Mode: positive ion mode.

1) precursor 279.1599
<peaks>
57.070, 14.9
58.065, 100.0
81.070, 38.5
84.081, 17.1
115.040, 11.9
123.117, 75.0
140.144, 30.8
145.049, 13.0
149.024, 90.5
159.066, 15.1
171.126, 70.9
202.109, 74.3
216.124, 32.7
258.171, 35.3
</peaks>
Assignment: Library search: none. No confident formula. Fragments with one fitting formula: 159.066 C7H11O4+, 140.144 C9H18N+, 123.117 C9H15+, 115.040 C5H7O3+, 84.081 C5H10N+, 81.070 C6H9+, 58.065 C3H8N+, 57.070 C4H9+. The spectrum may be mixed. Retention time: 221 s. Collision energy 30.

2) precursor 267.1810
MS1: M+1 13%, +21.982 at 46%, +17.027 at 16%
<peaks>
59.049, 71.6 "C3H7O+"
63.091, 16.5
72.985, 17.0
89.060, 100.0 "C4H9O2+"
92.907, 19.6
93.033, 17.4 "C6H5O+"
221.146, 17.6
</peaks>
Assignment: Tentative composition C12H27O6+. Retention time: 221 s. Collision energy 30.
Candidates for C12H26O6 [M+H]+, with the chance of each: 0.12 2,5,8,11,14,17-Hexaoxaoctadecane, COCCOCCOCCOCCOCCOC | 0.05 3-[2,3-bis(3-hydroxypropoxy)propoxy]propan-1-ol, OCCCOCC(COCCCO)OCCCO | 0.03 1,2,3,4,5,6-hexamethoxyhexane, COCC(OC)C(OC)C(OC)C(COC)OC | 0.80 not listed

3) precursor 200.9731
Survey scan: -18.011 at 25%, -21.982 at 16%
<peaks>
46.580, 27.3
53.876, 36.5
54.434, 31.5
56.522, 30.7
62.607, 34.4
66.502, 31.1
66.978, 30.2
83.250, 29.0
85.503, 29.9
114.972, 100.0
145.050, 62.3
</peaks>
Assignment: Likely inorganic or metal-containing ion. A better scan would help confirm this. Retention time: 223 s. Collision energy 30.

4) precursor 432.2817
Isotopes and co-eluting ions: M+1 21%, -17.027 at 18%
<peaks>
87.044, 8.3 "C4H7O2+"
89.060, 100.0 "C4H9O2+ (*CCOCCO)"
133.086, 47.5 "C6H13O3+ (*CCOCCOCCO)"
177.113, 6.2 "C8H17O4+ (*CCOCCOCCOCCO)"
185.845, 4.0
253.091, 4.5
270.859, 4.6
360.801, 4.8
</peaks>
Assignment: [M+NH4]+ of C18H38O10, probably Nonaethylene glycol, OCCOCCOCCOCCOCCOCCOCCOCCOCCO. Likely class: Organooxygen compounds. Retention time: 223 s. Collision energy 30.
Candidates for C18H38O10 [M+NH4]+, with the chance of each: 0.86 Nonaethylene glycol, OCCOCCOCCOCCOCCOCCOCCOCCOCCO | 0.14 not listed

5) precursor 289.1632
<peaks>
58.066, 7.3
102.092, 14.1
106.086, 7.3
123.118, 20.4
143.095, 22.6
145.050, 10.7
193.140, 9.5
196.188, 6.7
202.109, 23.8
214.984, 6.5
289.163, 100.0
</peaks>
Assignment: The ion is C12H26NaO6+. This ion alone may not settle the call. The spectrum may be mixed. Retention time: 223 s. Collision energy 30.

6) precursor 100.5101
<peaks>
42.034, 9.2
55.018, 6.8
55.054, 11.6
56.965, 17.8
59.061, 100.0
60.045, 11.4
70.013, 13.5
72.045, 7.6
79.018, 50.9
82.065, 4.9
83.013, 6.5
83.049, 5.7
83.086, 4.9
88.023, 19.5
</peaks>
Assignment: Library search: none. No confident formula. Retention time: 224 s. Collision energy 30.

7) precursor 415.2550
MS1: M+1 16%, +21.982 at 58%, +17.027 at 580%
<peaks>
89.060, 100.0 "C4H9O2+"
123.118, 9.6 "C9H15+"
133.086, 27.3 "C6H13O3+"
359.890, 8.1
</peaks>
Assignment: Tentatively Nonaethylene glycol, OCCOCCOCCOCCOCCOCCOCCOCCOCCO (C18H38O10, [M+H]+). Likely class: Organooxygen compounds. Retention time: 224 s. Collision energy 30.
Candidates for C18H38O10 [M+H]+, with the chance of each: 0.57 Nonaethylene glycol, OCCOCCOCCOCCOCCOCCOCCOCCOCCO | 0.43 not listed

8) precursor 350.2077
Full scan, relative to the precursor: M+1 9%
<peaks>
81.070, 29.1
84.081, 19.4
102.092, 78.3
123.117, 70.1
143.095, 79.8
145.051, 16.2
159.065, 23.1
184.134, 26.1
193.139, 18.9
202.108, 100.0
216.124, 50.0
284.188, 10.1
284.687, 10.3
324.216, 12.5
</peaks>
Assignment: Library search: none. Candidate ion formulas, none certain: C18H28N3O4+ (score 0.28, explains 66%). Fragments with one fitting formula: 159.065 C7H11O4+, 123.117 C9H15+, 102.092 C5H12NO+, 84.081 C5H10N+, 81.070 C6H9+. Retention time: 225 s. Collision energy 30.

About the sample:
Source: Chryseobacterium timonianum
Mass spectrometer: Thermo Orbitrap Exploris 120
Material: sterilized milk culture
Group: psychrophile
Strain: isolate C5
Treatment: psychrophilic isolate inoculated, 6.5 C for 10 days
Method: positive ion mode
Sample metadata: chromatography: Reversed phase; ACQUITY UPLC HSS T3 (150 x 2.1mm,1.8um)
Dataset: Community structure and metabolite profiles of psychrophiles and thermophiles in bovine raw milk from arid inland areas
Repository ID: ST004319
